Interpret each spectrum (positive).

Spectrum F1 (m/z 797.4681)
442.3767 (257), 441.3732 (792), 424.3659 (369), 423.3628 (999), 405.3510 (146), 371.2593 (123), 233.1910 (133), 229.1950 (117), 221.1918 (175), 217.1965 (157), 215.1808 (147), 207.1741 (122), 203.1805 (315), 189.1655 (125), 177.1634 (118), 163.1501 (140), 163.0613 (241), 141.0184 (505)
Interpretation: Tentatively Soyasaponin III, CC1(C)CC(O)C2(C)CCC3(C)C(=CCC4C5(C)CCC(OC6OC(C(=O)O)C(O)C(O)C6OC6OC(CO)C(O)C(O)C6O)C(C)(CO)C5CCC43C)C2C1 or a related isomer (C42H68O14, [M+H]+). Likely class: Prenol lipids. Retention time: 323 s.
Peaks:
141.0184: C6H5O4+
163.0613: C6H11O5+
163.1501: C12H19+
177.1634: C13H21+
189.1655: C14H21+
203.1805: C15H23+
207.1741: C14H23O+
215.1808: C16H23+
217.1965: C16H25+
221.1918: C15H25O+
229.1950: C17H25+
233.1910: C16H25O+
371.2593: C24H35O3+
405.3510: C30H45+
423.3628: C30H47O+
441.3732: C30H49O2+
Structure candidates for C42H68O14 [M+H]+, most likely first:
Soyasaponin III, CC1(C)CC(O)C2(C)CCC3(C)C(=CCC4C5(C)CCC(OC6OC(C(=O)O)C(O)C(O)C6OC6OC(CO)C(O)C(O)C6O)C(C)(CO)C5CCC43C)C2C1: 0.68
CC1(C)CC2C3=CCC4C5(C)CCC(OC6OC(C(=O)O)C(O)C(O)C6OC6OC(CO)C(O)C(O)C6O)C(C)(CO)C5CCC4(C)C3(C)CCC2(C)CC1O: 0.07
other: 0.25

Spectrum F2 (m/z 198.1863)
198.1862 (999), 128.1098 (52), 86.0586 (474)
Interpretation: Ion formula probably C12H24NO+. Retention time: 344 s.

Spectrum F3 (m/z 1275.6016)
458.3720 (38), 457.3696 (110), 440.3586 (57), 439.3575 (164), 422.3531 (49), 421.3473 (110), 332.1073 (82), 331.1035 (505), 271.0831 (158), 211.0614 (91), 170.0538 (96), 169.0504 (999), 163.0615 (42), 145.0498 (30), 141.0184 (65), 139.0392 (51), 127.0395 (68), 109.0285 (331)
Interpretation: Likely Soyasaponin Af, CC(=O)OCC1OC(OC2C(O)COC(OC3C(O)C(C)(C)CC4C5=CCC6C7(C)CCC(OC8OC(C(=O)O)C(O)C(O)C8OC8OC(CO)C(O)C(O)C8O)C(C)(CO)C7CCC6(C)C5(C)CCC43C)C2O)C(OC(C)=O)C(OC(C)=O)C1OC(C)=O or a close isomer (C61H94O28, [M+H]+). Likely class: Organooxygen compounds. Retention time: 302 s.
Peaks:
109.0285: C6H5O2+
127.0395: C6H7O3+
139.0392: C7H7O3+
141.0184: C6H5O4+
163.0615: C6H11O5+
169.0504: C8H9O4+
211.0614: C10H11O5+
271.0831: C12H15O7+
331.1035: C14H19O9+
421.3473: C30H45O+
439.3575: C30H47O2+
457.3696: C30H49O3+
Structure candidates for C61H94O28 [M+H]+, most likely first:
Soyasaponin Af, CC(=O)OCC1OC(OC2C(O)COC(OC3C(O)C(C)(C)CC4C5=CCC6C7(C)CCC(OC8OC(C(=O)O)C(O)C(O)C8OC8OC(CO)C(O)C(O)C8O)C(C)(CO)C7CCC6(C)C5(C)CCC43C)C2O)C(OC(C)=O)C(OC(C)=O)C1OC(C)=O: 0.78
other: 0.22

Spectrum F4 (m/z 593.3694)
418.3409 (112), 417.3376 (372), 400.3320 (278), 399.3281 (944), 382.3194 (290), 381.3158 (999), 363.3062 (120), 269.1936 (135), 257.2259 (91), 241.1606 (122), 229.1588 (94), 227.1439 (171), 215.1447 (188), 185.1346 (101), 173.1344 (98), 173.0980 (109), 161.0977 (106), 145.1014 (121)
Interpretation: Ion C33H53O9+, likely [M+H]+ of C33H52O9; structure open. Retention time: 354 s.
Peaks:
145.1014: C11H13+
161.0977: C11H13O+
173.0980: C12H13O+
173.1344: C13H17+
185.1346: C14H17+
215.1447: C15H19O+
227.1439: C16H19O+
229.1588: C16H21O+
241.1606: C17H21O+
257.2259: C19H29+
363.3062: C27H39+
381.3158: C27H41O+
399.3281: C27H43O2+
417.3376: C27H45O3+

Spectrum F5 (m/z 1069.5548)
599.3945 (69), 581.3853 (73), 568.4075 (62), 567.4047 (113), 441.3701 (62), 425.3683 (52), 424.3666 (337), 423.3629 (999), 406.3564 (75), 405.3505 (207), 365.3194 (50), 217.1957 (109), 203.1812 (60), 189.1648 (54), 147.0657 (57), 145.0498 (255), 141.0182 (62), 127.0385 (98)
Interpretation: Likely Soyasaponin bg, CC1=C(O)C(=O)CC(OC2CC(C)(C)CC3C4=CCC5C6(C)CCC(OC7OC(C(=O)O)C(O)C(O)C7OC7OC(CO)C(O)C(O)C7OC7OC(C)C(O)C(O)C7O)C(C)(CO)C6CCC5(C)C4(C)CCC23C)O1 or a close isomer (C54H84O21, [M+H]+). Retention time: 331 s.
Peaks:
127.0385: C6H7O3+
141.0182: C6H5O4+
145.0498: C6H9O4+
147.0657: C6H11O4+
189.1648: C14H21+
203.1812: C15H23+
217.1957: C16H25+
365.3194: C27H41+
405.3505: C30H45+
423.3629: C30H47O+
599.3945: C36H55O7+
Structure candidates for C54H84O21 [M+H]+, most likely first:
Soyasaponin bg, CC1=C(O)C(=O)CC(OC2CC(C)(C)CC3C4=CCC5C6(C)CCC(OC7OC(C(=O)O)C(O)C(O)C7OC7OC(CO)C(O)C(O)C7OC7OC(C)C(O)C(O)C7O)C(C)(CO)C6CCC5(C)C4(C)CCC23C)O1: 0.72
other: 0.28

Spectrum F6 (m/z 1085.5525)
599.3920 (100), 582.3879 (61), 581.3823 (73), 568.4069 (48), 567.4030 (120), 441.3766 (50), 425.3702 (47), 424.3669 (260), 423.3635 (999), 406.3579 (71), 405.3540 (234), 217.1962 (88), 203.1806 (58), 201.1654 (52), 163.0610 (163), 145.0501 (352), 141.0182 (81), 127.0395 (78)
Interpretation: Tentatively CC1=C(O)C(=O)CC(OC2CC(C)(C)CC3C4=CCC5C6(C)CCC(OC7OC(C(=O)O)C(O)C(O)C7OC7OC(CO)C(O)C(O)C7OC7OC(CO)C(O)C(O)C7O)C(C)(CO)C6CCC5(C)C4(C)CCC23C)O1 or a related isomer (C54H84O22, [M+H]+). Likely class: Prenol lipids. Retention time: 328 s.
Peaks:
127.0395: C6H7O3+
141.0182: C6H5O4+
145.0501: C6H9O4+
163.0610: C6H11O5+
201.1654: C15H21+
203.1806: C15H23+
217.1962: C16H25+
405.3540: C30H45+
423.3635: C30H47O+
441.3766: C30H49O2+
599.3920: C36H55O7+
Structure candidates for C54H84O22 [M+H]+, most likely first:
CC1=C(O)C(=O)CC(OC2CC(C)(C)CC3C4=CCC5C6(C)CCC(OC7OC(C(=O)O)C(O)C(O)C7OC7OC(CO)C(O)C(O)C7OC7OC(CO)C(O)C(O)C7O)C(C)(CO)C6CCC5(C)C4(C)CCC23C)O1: 0.70
CC1=C(O)C(=O)CC(OC23CCC(C)(C)CC2C2=CCC4C5(C)CCC(OC6OC(C(=O)O)C(O)C(O)C6OC6OC(CO)C(O)C(O)C6OC6OC(CO)C(O)C(O)C6O)C(C)(CO)C5CCC4(C)C2(C)CC3C)O1: 0.07
other: 0.23

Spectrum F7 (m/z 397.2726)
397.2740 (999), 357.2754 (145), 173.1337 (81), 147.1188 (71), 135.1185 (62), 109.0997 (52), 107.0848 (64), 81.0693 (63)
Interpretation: Ion formula probably C24H38NaO3+. Retention time: 314 s.
Peaks:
81.0693: C6H9+
135.1185: C10H15+
173.1337: C13H17+
397.2740: C24H38NaO3+ precursor

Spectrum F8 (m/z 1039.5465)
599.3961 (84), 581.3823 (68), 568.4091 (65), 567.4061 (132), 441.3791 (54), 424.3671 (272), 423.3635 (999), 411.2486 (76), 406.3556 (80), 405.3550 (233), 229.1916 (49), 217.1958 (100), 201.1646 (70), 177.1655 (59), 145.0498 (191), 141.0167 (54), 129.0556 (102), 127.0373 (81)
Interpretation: Likely 3-Rha(1-2)Ara(1-2)GluA-22-DDMP Soyasaponenol B (NMR), CC1=C(O)C(=O)CC(OC2CC(C)(C)CC3C4=CCC5C6(C)CCC(OC7OC(C(=O)O)C(O)C(O)C7OC7OCC(O)C(O)C7OC7OC(C)C(O)C(O)C7O)C(C)(CO)C6CCC5(C)C4(C)CCC23C)O1 or a close isomer (C53H82O20, [M+H]+). Likely class: Organooxygen compounds. Retention time: 342 s.
Peaks:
129.0556: C6H9O3+
145.0498: C6H9O4+
177.1655: C13H21+
201.1646: C15H21+
217.1958: C16H25+
405.3550: C30H45+
423.3635: C30H47O+
581.3823: C36H53O6+
599.3961: C36H55O7+
Structure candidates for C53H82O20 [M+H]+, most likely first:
3-Rha(1-2)Ara(1-2)GluA-22-DDMP Soyasaponenol B (NMR), CC1=C(O)C(=O)CC(OC2CC(C)(C)CC3C4=CCC5C6(C)CCC(OC7OC(C(=O)O)C(O)C(O)C7OC7OCC(O)C(O)C7OC7OC(C)C(O)C(O)C7O)C(C)(CO)C6CCC5(C)C4(C)CCC23C)O1: 0.79
other: 0.21

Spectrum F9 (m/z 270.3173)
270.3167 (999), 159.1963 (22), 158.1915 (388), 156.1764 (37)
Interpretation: [M]+ of C18H40N, probably Dimethyldioctylammonium, CCCCCCCC[N+](C)(C)CCCCCCCC. Likely class: Organonitrogen compounds. Retention time: 363 s.
Peaks:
156.1764: C10H22N+
158.1915: C10H24N+
270.3167: C18H40N+ precursor
Structure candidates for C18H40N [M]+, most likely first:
Dimethyldioctylammonium, CCCCCCCC[N+](C)(C)CCCCCCCC: 0.83
other: 0.17

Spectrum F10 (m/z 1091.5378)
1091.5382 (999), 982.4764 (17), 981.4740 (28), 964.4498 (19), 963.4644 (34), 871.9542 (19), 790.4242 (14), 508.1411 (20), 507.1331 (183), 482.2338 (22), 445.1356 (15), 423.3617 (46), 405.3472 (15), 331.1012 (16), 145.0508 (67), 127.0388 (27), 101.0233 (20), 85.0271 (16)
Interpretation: Likely Soyasaponin bg, CC1=C(O)C(=O)CC(OC2CC(C)(C)CC3C4=CCC5C6(C)CCC(OC7OC(C(=O)O)C(O)C(O)C7OC7OC(CO)C(O)C(O)C7OC7OC(C)C(O)C(O)C7O)C(C)(CO)C6CCC5(C)C4(C)CCC23C)O1 or a close isomer (C54H84O21, [M+Na]+). Likely class: Prenol lipids. Retention time: 333 s.
Peaks:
85.0271: C2H6NaO2+
101.0233: C4H5O3+
127.0388: C6H7O3+
145.0508: C6H9O4+
1091.5382: C54H84NaO21+ precursor
Structure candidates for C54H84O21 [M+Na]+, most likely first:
Soyasaponin bg, CC1=C(O)C(=O)CC(OC2CC(C)(C)CC3C4=CCC5C6(C)CCC(OC7OC(C(=O)O)C(O)C(O)C7OC7OC(CO)C(O)C(O)C7OC7OC(C)C(O)C(O)C7O)C(C)(CO)C6CCC5(C)C4(C)CCC23C)O1: 0.77
other: 0.23

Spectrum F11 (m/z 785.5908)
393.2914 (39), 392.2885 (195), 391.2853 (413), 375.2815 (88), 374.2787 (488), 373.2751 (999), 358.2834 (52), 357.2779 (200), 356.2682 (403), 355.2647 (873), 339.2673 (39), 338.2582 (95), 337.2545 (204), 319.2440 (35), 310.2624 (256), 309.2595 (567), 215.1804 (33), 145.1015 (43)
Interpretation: Ion formula probably C48H81O8+. Retention time: 337 s.
Peaks:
145.1015: C11H13+
309.2595: C23H33+
337.2545: C24H33O+
355.2647: C24H35O2+
357.2779: C24H37O2+
373.2751: C24H37O3+
391.2853: C24H39O4+

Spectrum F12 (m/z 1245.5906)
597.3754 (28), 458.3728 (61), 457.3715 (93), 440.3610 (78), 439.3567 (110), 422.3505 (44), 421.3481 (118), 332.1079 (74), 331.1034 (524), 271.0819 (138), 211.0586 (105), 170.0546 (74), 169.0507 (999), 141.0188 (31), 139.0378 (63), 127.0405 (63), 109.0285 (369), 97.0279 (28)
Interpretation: Tentatively Soyasaponin Ah, CC(=O)OCC1OC(OC2C(O)COC(OC3C(O)C(C)(C)CC4C5=CCC6C7(C)CCC(OC8OC(C(=O)O)C(O)C(O)C8OC8OCC(O)C(O)C8O)C(C)(CO)C7CCC6(C)C5(C)CCC43C)C2O)C(OC(C)=O)C(OC(C)=O)C1OC(C)=O or a related isomer (C60H92O27, [M+H]+). Likely class: Prenol lipids. Retention time: 305 s.
Peaks:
109.0285: C6H5O2+
127.0405: C6H7O3+
169.0507: C8H9O4+
271.0819: C12H15O7+
331.1034: C14H19O9+
421.3481: C30H45O+
439.3567: C30H47O2+
457.3715: C30H49O3+
Structure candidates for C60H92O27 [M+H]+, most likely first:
Soyasaponin Ah, CC(=O)OCC1OC(OC2C(O)COC(OC3C(O)C(C)(C)CC4C5=CCC6C7(C)CCC(OC8OC(C(=O)O)C(O)C(O)C8OC8OCC(O)C(O)C8O)C(C)(CO)C7CCC6(C)C5(C)CCC43C)C2O)C(OC(C)=O)C(OC(C)=O)C1OC(C)=O: 0.69
other: 0.31

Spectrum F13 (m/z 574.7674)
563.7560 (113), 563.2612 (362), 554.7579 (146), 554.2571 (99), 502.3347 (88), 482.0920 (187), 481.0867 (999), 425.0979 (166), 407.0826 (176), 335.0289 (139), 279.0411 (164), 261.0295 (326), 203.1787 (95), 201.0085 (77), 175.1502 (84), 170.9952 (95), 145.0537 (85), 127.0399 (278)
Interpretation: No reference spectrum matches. Formula: undetermined. Retention time: 334 s.

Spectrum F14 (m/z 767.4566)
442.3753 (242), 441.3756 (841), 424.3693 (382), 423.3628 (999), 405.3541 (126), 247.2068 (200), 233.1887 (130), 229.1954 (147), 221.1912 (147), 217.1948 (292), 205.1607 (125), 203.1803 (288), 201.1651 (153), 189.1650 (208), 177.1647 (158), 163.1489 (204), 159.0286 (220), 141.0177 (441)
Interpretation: Likely Soyasaponin IV, CC1(C)CC(O)C2(C)CCC3(C)C(=CCC4C5(C)CCC(OC6OC(C(=O)O)C(O)C(O)C6OC6OCC(O)C(O)C6O)C(C)(CO)C5CCC43C)C2C1 or a close isomer (C41H66O13, [M+H]+). Retention time: 327 s.
Peaks:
141.0177: C6H5O4+
159.0286: C6H7O5+
163.1489: C12H19+
177.1647: C13H21+
189.1650: C14H21+
201.1651: C15H21+
203.1803: C15H23+
205.1607: C14H21O+
217.1948: C16H25+
221.1912: C15H25O+
229.1954: C17H25+
233.1887: C16H25O+
247.2068: C17H27O+
405.3541: C30H45+
423.3628: C30H47O+
441.3756: C30H49O2+
Structure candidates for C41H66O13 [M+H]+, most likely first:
Soyasaponin IV, CC1(C)CC(O)C2(C)CCC3(C)C(=CCC4C5(C)CCC(OC6OC(C(=O)O)C(O)C(O)C6OC6OCC(O)C(O)C6O)C(C)(CO)C5CCC43C)C2C1: 0.31
CC1(C)CC(O)C2(C)CCC3(C)C(=CCC4C5(C)CCC(OC6OC(C(=O)O)C(O)C(O)C6OC6OC(CO)C(O)C6O)C(C)(CO)C5CCC43C)C2C1: 0.05
other: 0.64

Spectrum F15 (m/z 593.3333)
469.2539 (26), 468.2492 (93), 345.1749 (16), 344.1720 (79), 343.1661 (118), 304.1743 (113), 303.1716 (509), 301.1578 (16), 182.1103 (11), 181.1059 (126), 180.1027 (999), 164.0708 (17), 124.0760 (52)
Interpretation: [M+H]+ of C33H44N4O6; best candidate, uncertain: Urobilinogen, CCC1=C(C)C(Cc2[nH]c(Cc3[nH]c(CC4NC(=O)C(C)=C4CC)c(C)c3CCC(=O)O)c(CCC(=O)O)c2C)NC1=O. Likely class: Tetrapyrroles and derivatives. Retention time: 320 s.
Peaks:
124.0760: C7H10NO+
180.1027: C10H14NO2+
303.1716: C17H23N2O3+
343.1661: C19H23N2O4+
468.2492: C26H34N3O5+
Structure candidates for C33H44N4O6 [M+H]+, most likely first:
Urobilinogen, CCC1=C(C)C(Cc2[nH]c(Cc3[nH]c(CC4NC(=O)C(C)=C4CC)c(C)c3CCC(=O)O)c(CCC(=O)O)c2C)NC1=O: 0.65
CCC1=C(C)C(Cc2[nH]c(Cc3[nH]c(CC4NC(=O)C(CC)=C4C)c(C)c3CCC(=O)O)c(CCC(=O)O)c2C)NC1=O: 0.06
other: 0.29

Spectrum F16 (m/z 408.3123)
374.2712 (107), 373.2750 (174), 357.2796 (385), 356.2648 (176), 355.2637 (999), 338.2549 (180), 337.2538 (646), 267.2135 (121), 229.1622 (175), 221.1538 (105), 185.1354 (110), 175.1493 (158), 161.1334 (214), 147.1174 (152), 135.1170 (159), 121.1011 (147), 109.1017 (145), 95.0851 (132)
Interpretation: Tentatively 7alpha-hydroxy-3-oxo-5beta-cholan-24-oate, CC(CCC(=O)O)C1CCC2C3C(O)CC4CC(=O)CCC4(C)C3CCC12C or a related isomer (C24H38O4, [M+NH4]+). Likely class: Steroids and steroid derivatives. Retention time: 362 s.
Peaks:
95.0851: C7H11+
109.1017: C8H13+
121.1011: C9H13+
135.1170: C10H15+
147.1174: C11H15+
161.1334: C12H17+
175.1493: C13H19+
221.1538: C14H21O2+
337.2538: C24H33O+ loss of H9NO3
355.2637: C24H35O2+ loss of 2 H2O + NH3
373.2750: C24H37O3+ loss of H2O + NH3
374.2712: C23H36NO3+ loss of CH6O
Structure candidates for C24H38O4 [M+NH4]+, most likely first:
7alpha-hydroxy-3-oxo-5beta-cholan-24-oate, CC(CCC(=O)O)C1CCC2C3C(O)CC4CC(=O)CCC4(C)C3CCC12C: 0.40
12alpha-hydroxy-3-oxo-5beta-cholan-24-oate, CC(CCC(=O)O)C1CCC2C3CCC4CC(=O)CCC4(C)C3CC(O)C12C: 0.24
3beta-Hydroxy-11-oxo-5beta-cholan-24-oic Acid, CC(CCC(=O)O)C1CCC2C3CCC4CC(O)CCC4(C)C3C(=O)CC12C: 0.06
CC(CCC(=O)O)C1CCC2C3CC(=O)C4CC(O)CCC4(C)C3CCC12C: 0.05
other: 0.25

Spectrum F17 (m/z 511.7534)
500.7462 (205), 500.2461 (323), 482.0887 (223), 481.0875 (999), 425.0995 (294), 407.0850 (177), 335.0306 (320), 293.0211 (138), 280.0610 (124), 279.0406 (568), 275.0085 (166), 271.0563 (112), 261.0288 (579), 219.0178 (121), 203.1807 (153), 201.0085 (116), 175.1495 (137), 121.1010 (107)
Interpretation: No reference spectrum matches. Formula: undetermined. Retention time: 316 s.

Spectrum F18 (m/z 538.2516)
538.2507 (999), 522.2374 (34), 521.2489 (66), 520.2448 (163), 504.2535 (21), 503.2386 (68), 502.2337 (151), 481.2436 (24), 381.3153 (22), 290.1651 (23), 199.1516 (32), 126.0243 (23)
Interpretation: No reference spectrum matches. Formula: undetermined. Neutral losses: H2O to 520.2448, 2 H2O to 502.2337. Retention time: 299 s.

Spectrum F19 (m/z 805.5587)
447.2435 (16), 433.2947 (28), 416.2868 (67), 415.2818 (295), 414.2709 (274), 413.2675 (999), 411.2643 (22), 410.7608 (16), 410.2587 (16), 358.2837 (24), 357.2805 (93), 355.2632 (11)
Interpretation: Tentatively CC(CCC(=O)O)C1CCC2C3C(O)CC4CC(OC(=O)CCC(C)C5CCC6C7C(O)CC8CC(O)CCC8(C)C7CC(O)C56C)CCC4(C)C3CCC12C or a related isomer (C48H78O8, [M+Na]+). Another ion of the same compound would help confirm this. Retention time: 361 s.
Peaks:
415.2818: C24H40NaO4+

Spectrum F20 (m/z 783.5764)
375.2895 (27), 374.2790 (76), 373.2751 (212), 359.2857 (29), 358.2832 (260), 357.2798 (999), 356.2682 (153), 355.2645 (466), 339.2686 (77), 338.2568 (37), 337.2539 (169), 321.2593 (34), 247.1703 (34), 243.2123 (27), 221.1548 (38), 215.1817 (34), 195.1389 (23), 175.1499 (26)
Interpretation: Tentatively CC(CCC(=O)O)C1CCC2C3C(O)CC4CC(OC(=O)CCC(C)C5CCC6C7C(O)CC8CC(O)CCC8(C)C7CC(O)C56C)CCC4(C)C3CCC12C or a related isomer (C48H78O8, [M+H]+). Retention time: 362 s.
Peaks:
337.2539: C24H33O+
339.2686: C24H35O+
355.2645: C24H35O2+
357.2798: C24H37O2+
373.2751: C24H37O3+
Structure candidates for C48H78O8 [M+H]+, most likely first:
CC(CCC(=O)O)C1CCC2C3C(O)CC4CC(OC(=O)CCC(C)C5CCC6C7C(O)CC8CC(O)CCC8(C)C7CC(O)C56C)CCC4(C)C3CCC12C: 0.38
CC(CCC(=O)OC1CCC2(C)C(C1)CC(O)C1C2CC(O)C2(C)C(C(C)CCC(=O)O)CCC12)C1CCC2C3CCC4CC(O)CCC4(C)C3CC(O)C12C: 0.10
CC(CCC(=O)OC1CCC2(C)C(C1)CC(O)C1C2CC(O)C2(C)C(C(C)CCC(=O)O)CCC12)C1CCC2C3C(O)CC4CC(O)CCC4(C)C3CCC12C: 0.07
other: 0.45

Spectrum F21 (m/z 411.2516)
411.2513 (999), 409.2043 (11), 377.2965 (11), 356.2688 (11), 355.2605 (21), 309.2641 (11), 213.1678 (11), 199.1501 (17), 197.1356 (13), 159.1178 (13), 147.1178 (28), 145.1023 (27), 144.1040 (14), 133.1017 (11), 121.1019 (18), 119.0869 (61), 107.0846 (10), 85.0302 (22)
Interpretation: Ion formula probably C24H36NaO4+. Retention time: 343 s.
Peaks:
119.0869: C9H11+
121.1019: C9H13+
133.1017: C10H13+
145.1023: C11H13+
147.1178: C11H15+
159.1178: C12H15+
199.1501: C15H19+
355.2605: C22H36NaO2+ loss of C2O2

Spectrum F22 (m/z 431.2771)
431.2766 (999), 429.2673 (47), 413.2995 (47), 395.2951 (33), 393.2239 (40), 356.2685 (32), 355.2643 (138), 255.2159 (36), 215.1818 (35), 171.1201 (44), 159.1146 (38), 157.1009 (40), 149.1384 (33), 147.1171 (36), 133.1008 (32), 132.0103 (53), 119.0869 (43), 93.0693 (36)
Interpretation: Ion formula C24H40NaO5+; adduct and structure open. A better scan would help confirm this. Retention time: 314 s.
Peaks:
93.0693: C7H9+
119.0869: C9H11+
133.1008: C10H13+
147.1171: C11H15+
157.1009: C12H13+
215.1818: C16H23+
431.2766: C24H40NaO5+ precursor

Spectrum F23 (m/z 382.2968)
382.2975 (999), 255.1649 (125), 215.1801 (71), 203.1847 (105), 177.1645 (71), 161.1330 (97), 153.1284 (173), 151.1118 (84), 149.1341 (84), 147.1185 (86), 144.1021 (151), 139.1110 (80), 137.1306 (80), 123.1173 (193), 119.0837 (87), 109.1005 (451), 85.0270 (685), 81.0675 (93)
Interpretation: Ion formula C22H40NO4+; adduct and structure open. Retention time: 330 s.
Peaks:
109.1005: C8H13+
123.1173: C9H15+
139.1110: C9H15O+
144.1021: C7H14NO2+
147.1185: C11H15+
149.1341: C11H17+
151.1118: C10H15O+
153.1284: C10H17O+
161.1330: C12H17+
177.1645: C13H21+
382.2975: C22H40NO4+ precursor

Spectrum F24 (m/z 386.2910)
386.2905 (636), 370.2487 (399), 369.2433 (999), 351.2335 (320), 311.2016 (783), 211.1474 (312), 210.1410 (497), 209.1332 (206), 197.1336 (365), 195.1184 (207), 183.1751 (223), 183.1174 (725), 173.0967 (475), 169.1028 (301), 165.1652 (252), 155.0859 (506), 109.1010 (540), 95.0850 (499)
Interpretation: Ion formula C21H40NO5+; adduct and structure open. A better scan would help confirm this. Retention time: 318 s.
Peaks:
95.0850: C7H11+
109.1010: C8H13+
155.0859: C12H11+
165.1652: C12H21+
169.1028: C13H13+
173.0967: C12H13O+
183.1174: C14H15+
183.1751: C12H23O+
195.1184: C15H15+
197.1336: C15H17+
209.1332: C16H17+
211.1474: C16H19+
386.2905: C21H40NO5+ precursor

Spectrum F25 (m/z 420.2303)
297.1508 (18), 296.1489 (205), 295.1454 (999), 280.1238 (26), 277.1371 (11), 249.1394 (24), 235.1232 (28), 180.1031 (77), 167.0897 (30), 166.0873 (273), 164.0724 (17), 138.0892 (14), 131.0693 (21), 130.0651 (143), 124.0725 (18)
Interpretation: Ion formula probably C25H30N3O3+. Retention time: 300 s.
Peaks:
130.0651: C9H8N+
166.0873: C9H12NO2+
180.1031: C10H14NO2+
295.1454: C18H19N2O2+

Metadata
Species: Acinonyx jubatus
Mass spectrometer: maXis
Material: feces
Extract: 50% methanol
Method: C18 UHPLC, maXis Q-TOF, positive mode
Treatment: beef-only diet
Dataset: SEED - Cheetah diet / livers necrosis study - Ion Identity Networking
Keywords: cheetah, liver, diet, food, fecal
